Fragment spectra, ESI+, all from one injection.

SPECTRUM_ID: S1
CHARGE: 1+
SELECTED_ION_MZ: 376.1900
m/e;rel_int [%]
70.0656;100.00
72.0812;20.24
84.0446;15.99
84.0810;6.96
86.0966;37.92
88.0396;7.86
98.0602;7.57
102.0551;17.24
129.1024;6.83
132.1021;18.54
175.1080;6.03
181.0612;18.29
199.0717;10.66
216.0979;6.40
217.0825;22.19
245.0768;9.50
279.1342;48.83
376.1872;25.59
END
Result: Candidate ion formulas, none certain: C16H30N3O5S+, score 0.44. Fragments with one fitting formula: 132.1021 C6H14NO2+, 102.0551 C4H8NO2+, 98.0602 C5H8NO+, 88.0396 C3H6NO2+, 86.0966 C5H12N+, 84.0810 C5H10N+, 84.0446 C4H6NO+, 72.0812 C4H10N+, 70.0656 C4H8N+. Often a marker: 86.0966 (leucine or isoleucine immonium), 84.0446 (glutamate or glutamine fragment), 70.0656 (proline immonium); isomers are possible. Observed at 46 s.

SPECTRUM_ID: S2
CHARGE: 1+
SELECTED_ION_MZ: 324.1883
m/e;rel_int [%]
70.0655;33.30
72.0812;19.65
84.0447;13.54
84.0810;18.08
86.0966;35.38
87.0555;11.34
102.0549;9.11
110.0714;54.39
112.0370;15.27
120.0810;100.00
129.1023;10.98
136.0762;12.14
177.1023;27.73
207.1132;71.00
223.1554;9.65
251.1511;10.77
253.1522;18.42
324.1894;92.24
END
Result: Best ion formula, uncertain: C14H27N3NaO4+. Confidence 0.57. Observed at 43 s.
Annotated peaks: m/z 70.0655 C4H8N+; m/z 72.0812 C4H10N+; m/z 84.0447 C4H6NO+; m/z 84.0810 C5H10N+; m/z 86.0966 C5H12N+; m/z 87.0555 C3H7N2O+; m/z 102.0549 C4H8NO2+; m/z 110.0714 C5H8N3+; m/z 112.0370 C3H7NNaO2+; m/z 120.0810 C8H10N+; m/z 136.0762 C8H10NO+; m/z 177.1023 C10H13N2O+; m/z 207.1132 C11H15N2O2+; m/z 251.1511 C14H21NO3+•; m/z 253.1522 C11H22N2NaO3+ loss of C3H5NO; m/z 324.1894 C14H27N3NaO4+ (precursor)

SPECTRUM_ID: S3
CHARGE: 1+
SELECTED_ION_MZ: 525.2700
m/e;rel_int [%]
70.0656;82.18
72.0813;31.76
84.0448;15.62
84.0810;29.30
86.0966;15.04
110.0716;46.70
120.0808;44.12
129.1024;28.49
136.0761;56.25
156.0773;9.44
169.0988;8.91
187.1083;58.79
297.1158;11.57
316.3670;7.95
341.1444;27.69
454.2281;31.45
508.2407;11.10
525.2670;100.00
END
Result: Fragments with one fitting formula: 156.0773 C6H10N3O2+, 136.0761 C8H10NO+, 120.0808 C8H10N+, 110.0716 C5H8N3+, 86.0966 C5H12N+, 84.0810 C5H10N+, 84.0448 C4H6NO+, 72.0813 C4H10N+, 70.0656 C4H8N+. Often a marker: 136.0761 (tyrosine immonium), 120.0808 (phenylalanine immonium), 110.0716 (histidine immonium); isomers are possible. Observed at 47 s.

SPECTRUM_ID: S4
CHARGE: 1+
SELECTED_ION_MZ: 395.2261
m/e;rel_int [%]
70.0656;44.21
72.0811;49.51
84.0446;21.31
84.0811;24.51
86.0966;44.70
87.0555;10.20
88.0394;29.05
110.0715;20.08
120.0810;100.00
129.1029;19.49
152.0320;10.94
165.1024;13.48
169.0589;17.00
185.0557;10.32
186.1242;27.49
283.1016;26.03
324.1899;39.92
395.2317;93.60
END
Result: Fragments with one fitting formula: 165.1024 C9H13N2O+, 120.0810 C8H10N+, 110.0715 C5H8N3+, 88.0394 C3H6NO2+, 87.0555 C3H7N2O+, 86.0966 C5H12N+, 84.0811 C5H10N+, 84.0446 C4H6NO+, 72.0811 C4H10N+, 70.0656 C4H8N+. Often a marker: 120.0810 (phenylalanine immonium), 110.0715 (histidine immonium), 86.0966 (leucine or isoleucine immonium); isomers are possible. Observed at 44 s.

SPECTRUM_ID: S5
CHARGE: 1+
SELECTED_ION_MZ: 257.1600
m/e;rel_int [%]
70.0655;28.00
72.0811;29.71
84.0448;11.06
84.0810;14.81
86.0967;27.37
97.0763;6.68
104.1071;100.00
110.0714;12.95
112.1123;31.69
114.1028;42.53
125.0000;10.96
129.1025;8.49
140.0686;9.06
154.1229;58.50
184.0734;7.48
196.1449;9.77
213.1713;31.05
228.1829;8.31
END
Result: Likely formula C11H20N4O3 ([M+H]+, ion C11H21N4O3+). Confidence 0.76. Observed at 50 s.
Annotated peaks: m/z 70.0655 C4H8N+; m/z 72.0811 C4H10N+; m/z 84.0448 C4H6NO+; m/z 84.0810 C5H10N+; m/z 86.0967 C5H12N+; m/z 97.0763 C5H9N2+; m/z 104.1071 C5H14NO+; m/z 110.0714 C5H8N3+; m/z 112.1123 C7H14N+; m/z 114.1028 C5H12N3+; m/z 154.1229 C9H16NO+; m/z 196.1449 C10H18N3O+ loss of CH3NO2; m/z 213.1713 C10H21N4O+ loss of CO2

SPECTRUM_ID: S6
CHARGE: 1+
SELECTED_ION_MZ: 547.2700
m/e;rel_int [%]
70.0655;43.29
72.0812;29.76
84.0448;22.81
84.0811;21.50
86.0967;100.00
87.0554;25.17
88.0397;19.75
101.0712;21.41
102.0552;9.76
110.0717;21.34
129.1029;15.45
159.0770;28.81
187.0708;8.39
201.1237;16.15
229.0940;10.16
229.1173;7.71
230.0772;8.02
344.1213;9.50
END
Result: Fragments with one fitting formula: 159.0770 C6H11N2O3+, 110.0717 C5H8N3+, 102.0552 C4H8NO2+, 101.0712 C4H9N2O+, 88.0397 C3H6NO2+, 87.0554 C3H7N2O+, 86.0967 C5H12N+, 84.0811 C5H10N+, 84.0448 C4H6NO+, 72.0812 C4H10N+, 70.0655 C4H8N+. Often a marker: 110.0717 (histidine immonium), 86.0967 (leucine or isoleucine immonium), 84.0811 (lysine or pipecolate immonium); isomers are possible. Observed at 54 s.

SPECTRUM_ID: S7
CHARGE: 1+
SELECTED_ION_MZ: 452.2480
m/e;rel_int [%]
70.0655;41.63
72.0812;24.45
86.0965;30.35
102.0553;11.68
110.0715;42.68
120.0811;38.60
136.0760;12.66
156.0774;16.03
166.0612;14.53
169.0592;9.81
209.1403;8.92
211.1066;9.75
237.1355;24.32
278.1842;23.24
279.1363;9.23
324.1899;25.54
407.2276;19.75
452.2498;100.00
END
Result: Likely formula C19H35N5O6 ([M+Na]+, ion C19H35N5NaO6+). Confidence 0.74. Observed at 47 s.
Annotated peaks: m/z 70.0655 C4H8N+; m/z 72.0812 C4H10N+; m/z 86.0965 C5H12N+; m/z 102.0553 C4H8NO2+; m/z 110.0715 C5H8N3+; m/z 120.0811 C8H10N+; m/z 136.0760 C8H10NO+; m/z 156.0774 C6H10N3O2+; m/z 166.0612 C7H8N3O2+; m/z 169.0592 C5H10N2NaO3+; m/z 209.1403 C10H17N4O+; m/z 237.1355 C11H17N4O2+; m/z 278.1842 C13H25N3NaO2+; m/z 324.1899 C14H27N3NaO4+; m/z 407.2276 C18H32N4NaO5+ loss of CH3NO; m/z 452.2498 C19H35N5NaO6+ (precursor)

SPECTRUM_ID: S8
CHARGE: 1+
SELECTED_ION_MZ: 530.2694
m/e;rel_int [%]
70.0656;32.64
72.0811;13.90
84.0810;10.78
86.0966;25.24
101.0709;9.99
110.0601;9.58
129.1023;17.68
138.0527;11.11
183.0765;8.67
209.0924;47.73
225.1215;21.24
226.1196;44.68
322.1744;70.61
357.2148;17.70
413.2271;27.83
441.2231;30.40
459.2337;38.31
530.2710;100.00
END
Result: Likely formula C23H37N7O6 ([M+Na]+, ion C23H37N7NaO6+). Confidence 0.79. Observed at 53 s.
Annotated peaks: m/z 70.0656 C4H8N+; m/z 72.0811 C4H10N+; m/z 84.0810 C5H10N+; m/z 86.0966 C5H12N+; m/z 101.0709 C4H9N2O+; m/z 110.0601 C6H8NO+; m/z 183.0765 C8H11N2O3+; m/z 209.0924 C10H13N2O3+; m/z 225.1215 C9H18N2NaO3+; m/z 226.1196 C10H16N3O3+; m/z 413.2271 C19H30N6NaO3+; m/z 441.2231 C20H30N6NaO4+ loss of C3H7NO2; m/z 459.2337 C20H32N6NaO5+ loss of C3H5NO; m/z 530.2710 C23H37N7NaO6+ (precursor)
Possible structures for C23H37N7O6 [M+Na]+ (probability): CC(C)CC(NC(=O)C(C)N)C(=O)N1CCCC1C(=O)NC(Cc1c[nH]cn1)C(=O)NC(C)C(=O)O 7%; CCC(C)C(N)C(=O)NC(C)C(=O)N1CCCC1C(=O)NC(Cc1cnc[nH]1)C(=O)NC(C)C(=O)O (in silico) 4%; CCC(C)C(NC(=O)C1CCCN1C(=O)C(C)NC(=O)C(N)Cc1cnc[nH]1)C(=O)NC(C)C(=O)O (in silico) 3%; something else 86%

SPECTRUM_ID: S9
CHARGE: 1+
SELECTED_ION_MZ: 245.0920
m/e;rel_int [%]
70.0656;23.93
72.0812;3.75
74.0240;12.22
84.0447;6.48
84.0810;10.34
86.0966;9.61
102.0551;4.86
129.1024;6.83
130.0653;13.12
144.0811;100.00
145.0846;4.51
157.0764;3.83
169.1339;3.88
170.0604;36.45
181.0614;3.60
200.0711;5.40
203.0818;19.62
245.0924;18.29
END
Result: Best ion formula, uncertain: C13H13N2O3+. A better scan would help confirm this. Confidence 0.75. Observed at 47 s.
Annotated peaks: m/z 70.0656 C4H8N+; m/z 74.0240 C2H4NO2+; m/z 84.0447 C4H6NO+; m/z 102.0551 C4H8NO2+; m/z 130.0653 C9H8N+; m/z 144.0811 C10H10N+; m/z 170.0604 C11H8NO+ loss of C2H5NO2; m/z 200.0711 C12H10NO2+ loss of CH3NO; m/z 203.0818 C11H11N2O2+ loss of C2H2O; m/z 245.0924 C13H13N2O3+ (precursor)
Possible structures for C13H12N2O3 [M+H]+ (probability): 2-[2-(1H-indol-3-yl)-4-oxoazetidin-1-yl]acetic acid, O=C(O)CN1C(=O)CC1c1c[nH]c2ccccc12 8%; O=Cn1c2c(c3ccccc31)CC(C(=O)O)NC2 6%; something else 86%

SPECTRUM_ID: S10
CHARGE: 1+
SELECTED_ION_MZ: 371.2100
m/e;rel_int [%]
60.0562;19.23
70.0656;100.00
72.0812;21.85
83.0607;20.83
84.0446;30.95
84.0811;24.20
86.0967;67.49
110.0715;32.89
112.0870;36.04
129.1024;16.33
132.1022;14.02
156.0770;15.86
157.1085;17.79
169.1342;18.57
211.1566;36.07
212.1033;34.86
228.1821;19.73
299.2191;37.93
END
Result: Fragments with one fitting formula: 169.1342 C9H17N2O+, 157.1085 C6H13N4O+, 156.0770 C6H10N3O2+, 132.1022 C6H14NO2+, 112.0870 C5H10N3+, 110.0715 C5H8N3+, 86.0967 C5H12N+, 84.0811 C5H10N+, 84.0446 C4H6NO+, 83.0607 C4H7N2+, 72.0812 C4H10N+, 70.0656 C4H8N+. Often a marker: 110.0715 (histidine immonium), 86.0967 (leucine or isoleucine immonium), 84.0811 (lysine or pipecolate immonium); isomers are possible. Observed at 47 s.

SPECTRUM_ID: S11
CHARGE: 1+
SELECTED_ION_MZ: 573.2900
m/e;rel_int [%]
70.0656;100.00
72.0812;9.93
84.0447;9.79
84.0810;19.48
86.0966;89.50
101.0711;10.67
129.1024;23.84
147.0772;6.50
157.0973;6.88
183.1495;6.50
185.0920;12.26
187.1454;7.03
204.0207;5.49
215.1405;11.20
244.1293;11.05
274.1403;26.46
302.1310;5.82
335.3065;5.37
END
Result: Fragments with one fitting formula: 157.0973 C7H13N2O2+, 147.0772 C5H11N2O3+, 101.0711 C4H9N2O+, 86.0966 C5H12N+, 84.0810 C5H10N+, 84.0447 C4H6NO+, 72.0812 C4H10N+, 70.0656 C4H8N+. Often a marker: 86.0966 (leucine or isoleucine immonium), 84.0810 (lysine or pipecolate immonium), 70.0656 (proline immonium); isomers are possible. Observed at 51 s.

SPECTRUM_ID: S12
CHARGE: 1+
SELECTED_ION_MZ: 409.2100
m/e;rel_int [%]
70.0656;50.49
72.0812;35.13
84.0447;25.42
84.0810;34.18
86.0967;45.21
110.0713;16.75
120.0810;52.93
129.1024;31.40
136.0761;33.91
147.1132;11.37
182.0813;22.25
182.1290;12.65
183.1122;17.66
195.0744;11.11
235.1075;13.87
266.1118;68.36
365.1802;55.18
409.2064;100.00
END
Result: Best ion formula, uncertain: C19H29N4O6+. The call may need more than this one scan. Confidence 0.59. Observed at 46 s.
Annotated peaks: m/z 70.0656 C4H8N+; m/z 72.0812 C4H10N+; m/z 84.0447 C4H6NO+; m/z 84.0810 C5H10N+; m/z 86.0967 C5H12N+; m/z 110.0713 C5H8N3+; m/z 120.0810 C8H10N+; m/z 136.0761 C8H10NO+; m/z 147.1132 C6H15N2O2+; m/z 182.0813 C9H12NO3+; m/z 182.1290 C9H16N3O+; m/z 183.1122 C9H15N2O2+; m/z 235.1075 C12H15N2O3+; m/z 409.2064 C19H29N4O6+ (precursor)

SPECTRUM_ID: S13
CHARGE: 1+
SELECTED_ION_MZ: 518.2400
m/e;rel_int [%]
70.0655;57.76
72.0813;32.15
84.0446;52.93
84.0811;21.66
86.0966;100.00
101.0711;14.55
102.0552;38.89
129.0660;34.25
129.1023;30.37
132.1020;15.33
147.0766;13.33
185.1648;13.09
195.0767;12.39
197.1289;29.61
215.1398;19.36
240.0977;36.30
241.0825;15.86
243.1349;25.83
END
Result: Candidate ion formulas, none certain: C28H32N5O5+, score 0.10. Fragments with one fitting formula: 147.0766 C5H11N2O3+, 132.1020 C6H14NO2+, 129.0660 C5H9N2O2+, 102.0552 C4H8NO2+, 101.0711 C4H9N2O+, 86.0966 C5H12N+, 84.0811 C5H10N+, 84.0446 C4H6NO+, 72.0813 C4H10N+, 70.0655 C4H8N+. Often a marker: 86.0966 (leucine or isoleucine immonium), 84.0811 (lysine or pipecolate immonium), 84.0446 (glutamate or glutamine fragment); isomers are possible. Observed at 48 s.

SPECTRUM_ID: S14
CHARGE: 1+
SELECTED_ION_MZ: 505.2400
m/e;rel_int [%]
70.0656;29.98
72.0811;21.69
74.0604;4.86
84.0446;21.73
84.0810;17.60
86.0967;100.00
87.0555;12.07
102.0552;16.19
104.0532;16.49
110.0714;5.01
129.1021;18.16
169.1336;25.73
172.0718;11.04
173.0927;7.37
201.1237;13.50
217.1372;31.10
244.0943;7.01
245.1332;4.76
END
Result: Best ion formula, uncertain: C23H33N6O7+. A better scan would help confirm this. Confidence 0.82. Observed at 45 s.
Annotated peaks: m/z 70.0656 C4H8N+; m/z 72.0811 C4H10N+; m/z 74.0604 C3H8NO+; m/z 84.0446 C4H6NO+; m/z 84.0810 C5H10N+; m/z 86.0967 C5H12N+; m/z 87.0555 C3H7N2O+; m/z 102.0552 C4H8NO2+; m/z 110.0714 C5H8N3+; m/z 169.1336 C9H17N2O+; m/z 172.0718 C6H10N3O3+; m/z 173.0927 C7H13N2O3+; m/z 201.1237 C9H17N2O3+; m/z 245.1332 C19H17+

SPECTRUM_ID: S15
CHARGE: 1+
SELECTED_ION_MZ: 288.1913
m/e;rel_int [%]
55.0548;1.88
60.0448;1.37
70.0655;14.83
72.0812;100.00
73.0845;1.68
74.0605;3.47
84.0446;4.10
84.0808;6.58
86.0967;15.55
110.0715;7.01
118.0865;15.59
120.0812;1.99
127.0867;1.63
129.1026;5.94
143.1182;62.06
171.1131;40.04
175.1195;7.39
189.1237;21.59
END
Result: Tentatively Val-Ala-Val, CC(NC(=O)C(N)C(C)C)C(=O)NC(C(=O)O)C(C)C or a related isomer (C13H25N3O4, [M+H]+). Likely class: Polypeptides. Confidence 0.52. Observed at 49 s.
Annotated peaks: m/z 70.0655 C4H8N+; m/z 72.0812 C4H10N+; m/z 84.0446 C4H6NO+; m/z 84.0808 C5H10N+; m/z 86.0967 C5H12N+; m/z 110.0715 C5H8N3+; m/z 118.0865 C5H12NO2+; m/z 143.1182 C7H15N2O+; m/z 171.1131 C8H15N2O2+; m/z 189.1237 C8H17N2O3+ loss of C5H9NO
Possible structures for C13H25N3O4 [M+H]+ (probability): Val-Ala-Val, CC(NC(=O)C(N)C(C)C)C(=O)NC(C(=O)O)C(C)C 52%; something else 48%

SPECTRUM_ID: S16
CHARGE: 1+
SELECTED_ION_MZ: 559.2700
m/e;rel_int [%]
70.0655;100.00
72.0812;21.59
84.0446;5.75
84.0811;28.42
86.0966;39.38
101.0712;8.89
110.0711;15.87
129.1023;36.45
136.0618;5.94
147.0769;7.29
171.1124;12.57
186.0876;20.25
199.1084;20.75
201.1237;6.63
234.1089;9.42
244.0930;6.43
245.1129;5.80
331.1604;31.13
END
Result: Best ion formula, uncertain: C23H39N6O10+. Confidence 0.68. Observed at 48 s.
Annotated peaks: m/z 70.0655 C4H8N+; m/z 72.0812 C4H10N+; m/z 84.0446 C4H6NO+; m/z 84.0811 C5H10N+; m/z 86.0966 C5H12N+; m/z 101.0712 C4H9N2O+; m/z 110.0711 C5H8N3+; m/z 136.0618 C5H6N5+; m/z 147.0769 C5H11N2O3+; m/z 171.1124 C8H15N2O2+; m/z 186.0876 C7H12N3O3+; m/z 199.1084 C9H15N2O3+; m/z 201.1237 C9H17N2O3+; m/z 234.1089 C8H16N3O5+; m/z 244.0930 C9H14N3O5+; m/z 245.1129 C10H17N2O5+

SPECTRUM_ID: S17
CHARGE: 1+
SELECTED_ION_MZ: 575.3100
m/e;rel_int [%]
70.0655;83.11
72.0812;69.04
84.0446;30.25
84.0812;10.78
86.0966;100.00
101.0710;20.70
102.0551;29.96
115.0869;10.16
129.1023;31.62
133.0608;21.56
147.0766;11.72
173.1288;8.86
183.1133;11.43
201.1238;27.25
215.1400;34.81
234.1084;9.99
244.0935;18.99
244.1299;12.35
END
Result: Fragments with one fitting formula: 173.1288 C8H17N2O2+, 147.0766 C5H11N2O3+, 115.0869 C5H11N2O+, 102.0551 C4H8NO2+, 101.0710 C4H9N2O+, 86.0966 C5H12N+, 84.0812 C5H10N+, 84.0446 C4H6NO+, 72.0812 C4H10N+, 70.0655 C4H8N+. Often a marker: 86.0966 (leucine or isoleucine immonium), 84.0446 (glutamate or glutamine fragment), 70.0655 (proline immonium); isomers are possible. Observed at 49 s.

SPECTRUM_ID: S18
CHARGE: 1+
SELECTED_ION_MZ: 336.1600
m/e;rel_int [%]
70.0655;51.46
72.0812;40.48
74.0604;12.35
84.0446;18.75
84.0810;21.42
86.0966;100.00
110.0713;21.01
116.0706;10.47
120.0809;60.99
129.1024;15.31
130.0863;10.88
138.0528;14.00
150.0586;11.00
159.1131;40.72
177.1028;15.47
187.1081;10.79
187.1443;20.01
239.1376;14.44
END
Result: Best ion formula, uncertain: C13H26N3O5S+. A better scan would help confirm this. Confidence 0.59. Observed at 44 s.
Annotated peaks: m/z 70.0655 C4H8N+; m/z 72.0812 C4H10N+; m/z 74.0604 C3H8NO+; m/z 84.0446 C4H6NO+; m/z 84.0810 C5H10N+; m/z 86.0966 C5H12N+; m/z 110.0713 C5H8N3+; m/z 116.0706 C5H10NO2+; m/z 120.0809 C8H10N+; m/z 130.0863 C6H12NO2+; m/z 150.0586 C5H12NO2S+; m/z 159.1131 C7H15N2O2+; m/z 177.1028 C10H13N2O+; m/z 187.1081 C8H15N2O3+; m/z 187.1443 C9H19N2O2+
Possible structures for C13H25N3O5S [M+H]+ (probability): Val-Ser-Met, CSCCC(NC(=O)C(CO)NC(=O)C(N)C(C)C)C(=O)O 26%; something else 74%

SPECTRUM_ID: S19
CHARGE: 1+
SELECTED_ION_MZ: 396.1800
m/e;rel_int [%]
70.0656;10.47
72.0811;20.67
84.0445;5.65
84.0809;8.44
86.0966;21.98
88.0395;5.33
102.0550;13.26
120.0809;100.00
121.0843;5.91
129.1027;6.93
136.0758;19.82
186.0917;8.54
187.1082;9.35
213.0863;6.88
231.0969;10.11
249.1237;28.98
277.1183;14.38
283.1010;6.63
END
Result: Best ion formula, uncertain: C15H30N3O7S+. This ion alone may not settle the call. Confidence 0.53. Observed at 53 s.
Annotated peaks: m/z 70.0656 C4H8N+; m/z 72.0811 C4H10N+; m/z 84.0445 C4H6NO+; m/z 84.0809 C5H10N+; m/z 86.0966 C5H12N+; m/z 88.0395 C3H6NO2+; m/z 102.0550 C4H8NO2+; m/z 120.0809 C8H10N+; m/z 136.0758 C8H10NO+; m/z 186.0917 C12H12NO+; m/z 187.1082 C8H15N2O3+; m/z 249.1237 C13H17N2O3+; m/z 277.1183 C14H17N2O4+; m/z 283.1010 C14H19O4S+

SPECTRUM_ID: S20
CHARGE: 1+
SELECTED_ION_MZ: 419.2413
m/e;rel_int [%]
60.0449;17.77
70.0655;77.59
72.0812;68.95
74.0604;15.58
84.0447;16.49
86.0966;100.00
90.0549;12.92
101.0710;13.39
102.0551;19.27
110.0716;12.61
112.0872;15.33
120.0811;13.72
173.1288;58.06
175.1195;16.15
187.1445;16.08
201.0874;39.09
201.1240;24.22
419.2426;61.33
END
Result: Best ion formula, uncertain: C20H31N6O4+. A better scan would help confirm this. Confidence 0.68. Observed at 45 s.
Annotated peaks: m/z 60.0449 C2H6NO+; m/z 70.0655 C4H8N+; m/z 72.0812 C4H10N+; m/z 74.0604 C3H8NO+; m/z 84.0447 C4H6NO+; m/z 86.0966 C5H12N+; m/z 90.0549 C3H8NO2+; m/z 101.0710 C4H9N2O+; m/z 102.0551 C4H8NO2+; m/z 110.0716 C5H8N3+; m/z 112.0872 C5H10N3+; m/z 120.0811 C8H10N+; m/z 173.1288 C8H17N2O2+; m/z 175.1195 C6H15N4O2+; m/z 187.1445 C9H19N2O2+; m/z 201.0874 C8H13N2O4+; m/z 201.1240 C9H17N2O3+; m/z 419.2426 C20H31N6O4+ (precursor)
Possible structures for C20H30N6O4 [M+H]+ (probability): Pro-Arg-Phe, NC(N)=NCCCC(NC(=O)C1CCCN1)C(=O)NC(Cc1ccccc1)C(=O)O 12%; something else 88%

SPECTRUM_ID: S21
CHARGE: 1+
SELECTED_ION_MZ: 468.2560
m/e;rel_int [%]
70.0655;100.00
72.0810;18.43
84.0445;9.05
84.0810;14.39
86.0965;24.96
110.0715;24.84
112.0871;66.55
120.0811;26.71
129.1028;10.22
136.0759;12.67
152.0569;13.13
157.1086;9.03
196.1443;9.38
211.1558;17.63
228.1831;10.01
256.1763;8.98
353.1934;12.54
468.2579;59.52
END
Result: Fragments with one fitting formula: 157.1086 C6H13N4O+, 136.0759 C8H10NO+, 120.0811 C8H10N+, 112.0871 C5H10N3+, 110.0715 C5H8N3+, 86.0965 C5H12N+, 84.0810 C5H10N+, 84.0445 C4H6NO+, 72.0810 C4H10N+, 70.0655 C4H8N+. Often a marker: 120.0811 (phenylalanine immonium), 110.0715 (histidine immonium), 86.0965 (leucine or isoleucine immonium); isomers are possible. Observed at 50 s.

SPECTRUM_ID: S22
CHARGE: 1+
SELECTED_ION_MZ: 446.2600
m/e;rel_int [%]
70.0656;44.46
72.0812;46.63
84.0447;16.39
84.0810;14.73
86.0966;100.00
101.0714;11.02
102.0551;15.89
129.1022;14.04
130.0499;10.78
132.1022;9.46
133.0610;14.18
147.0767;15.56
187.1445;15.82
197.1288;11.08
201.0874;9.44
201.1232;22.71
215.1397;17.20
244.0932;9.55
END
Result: Likely formula C19H35N5O7 ([M+H]+, ion C19H36N5O7+). A better scan would help confirm this. Confidence 0.87. Observed at 51 s.
Annotated peaks: m/z 70.0656 C4H8N+; m/z 72.0812 C4H10N+; m/z 84.0447 C4H6NO+; m/z 84.0810 C5H10N+; m/z 86.0966 C5H12N+; m/z 101.0714 C4H9N2O+; m/z 102.0551 C4H8NO2+; m/z 130.0499 C5H8NO3+; m/z 132.1022 C6H14NO2+; m/z 133.0610 C4H9N2O3+; m/z 147.0767 C5H11N2O3+; m/z 187.1445 C9H19N2O2+; m/z 197.1288 C10H17N2O2+; m/z 201.0874 C8H13N2O4+; m/z 201.1232 C9H17N2O3+; m/z 215.1397 C10H19N2O3+; m/z 244.0932 C9H14N3O5+
Possible structures for C19H35N5O7 [M+H]+ (probability): CC(C)CC(NC(=O)C(CO)NC(=O)C(CCC(N)=O)NC(=O)C(N)C(C)C)C(=O)O (in silico) 8%; CCC(C)C(NC(=O)C(CO)NC(=O)C(CCC(N)=O)NC(=O)C(N)C(C)C)C(=O)O (in silico) 4%; something else 88%

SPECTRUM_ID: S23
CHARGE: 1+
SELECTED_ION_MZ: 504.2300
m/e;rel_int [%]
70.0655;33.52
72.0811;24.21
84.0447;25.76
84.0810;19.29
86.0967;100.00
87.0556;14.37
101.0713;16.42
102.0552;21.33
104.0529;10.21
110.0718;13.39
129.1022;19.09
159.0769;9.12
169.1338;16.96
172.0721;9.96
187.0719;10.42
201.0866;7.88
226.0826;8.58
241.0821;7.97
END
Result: Best ion formula, uncertain: C20H34N5O10+. Confidence 0.75. Observed at 45 s.
Annotated peaks: m/z 70.0655 C4H8N+; m/z 72.0811 C4H10N+; m/z 84.0447 C4H6NO+; m/z 84.0810 C5H10N+; m/z 86.0967 C5H12N+; m/z 87.0556 C3H7N2O+; m/z 101.0713 C4H9N2O+; m/z 102.0552 C4H8NO2+; m/z 110.0718 C5H8N3+; m/z 159.0769 C6H11N2O3+; m/z 169.1338 C9H17N2O+; m/z 172.0721 C6H10N3O3+; m/z 187.0719 C7H11N2O4+; m/z 201.0866 C8H13N2O4+; m/z 226.0826 C9H12N3O4+; m/z 241.0821 C10H13N2O5+

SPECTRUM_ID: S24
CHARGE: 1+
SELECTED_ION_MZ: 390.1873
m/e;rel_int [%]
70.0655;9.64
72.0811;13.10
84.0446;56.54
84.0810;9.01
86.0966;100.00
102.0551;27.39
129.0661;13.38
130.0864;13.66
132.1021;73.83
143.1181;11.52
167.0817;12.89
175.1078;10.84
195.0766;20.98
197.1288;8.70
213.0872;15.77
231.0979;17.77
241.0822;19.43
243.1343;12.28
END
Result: Tentatively Glu-Glu-Ile, CCC(C)C(NC(=O)C(CCC(=O)O)NC(=O)C(N)CCC(=O)O)C(=O)O or a related isomer (C16H27N3O8, [M+H]+). Likely class: Polypeptides. Confidence 0.51. Observed at 51 s.
Annotated peaks: m/z 70.0655 C4H8N+; m/z 72.0811 C4H10N+; m/z 84.0446 C4H6NO+; m/z 84.0810 C5H10N+; m/z 86.0966 C5H12N+; m/z 102.0551 C4H8NO2+; m/z 129.0661 C5H9N2O2+; m/z 130.0864 C6H12NO2+; m/z 132.1021 C6H14NO2+; m/z 143.1181 C7H15N2O+; m/z 167.0817 C8H11N2O2+; m/z 175.1078 C7H15N2O3+; m/z 195.0766 C9H11N2O3+; m/z 197.1288 C10H17N2O2+; m/z 213.0872 C9H13N2O4+; m/z 231.0979 C9H15N2O5+; m/z 241.0822 C10H13N2O5+; m/z 243.1343 C11H19N2O4+
Possible structures for C16H27N3O8 [M+H]+ (probability): Glu-Glu-Ile, CCC(C)C(NC(=O)C(CCC(=O)O)NC(=O)C(N)CCC(=O)O)C(=O)O 12%; Glu-Glu-Leu, CC(C)CC(NC(=O)C(CCC(=O)O)NC(=O)C(N)CCC(=O)O)C(=O)O 8%; something else 80%

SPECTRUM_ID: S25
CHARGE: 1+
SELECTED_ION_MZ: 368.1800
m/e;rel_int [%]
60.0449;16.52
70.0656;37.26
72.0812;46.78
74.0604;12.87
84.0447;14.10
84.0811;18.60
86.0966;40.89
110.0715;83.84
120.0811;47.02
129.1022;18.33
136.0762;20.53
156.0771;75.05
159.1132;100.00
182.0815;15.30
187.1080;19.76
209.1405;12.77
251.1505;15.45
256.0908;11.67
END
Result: Fragments with one fitting formula: 159.1132 C7H15N2O2+, 156.0771 C6H10N3O2+, 136.0762 C8H10NO+, 120.0811 C8H10N+, 110.0715 C5H8N3+, 86.0966 C5H12N+, 84.0811 C5H10N+, 84.0447 C4H6NO+, 74.0604 C3H8NO+, 72.0812 C4H10N+, 70.0656 C4H8N+, 60.0449 C2H6NO+. Often a marker: 136.0762 (tyrosine immonium), 120.0811 (phenylalanine immonium), 110.0715 (histidine immonium); isomers are possible. Observed at 47 s.

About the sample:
Species: Mus musculus
MS platform: Q Exactive
Sample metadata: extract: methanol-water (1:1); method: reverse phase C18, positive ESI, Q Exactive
Title: ABX 3D Mouse Plates 1-16
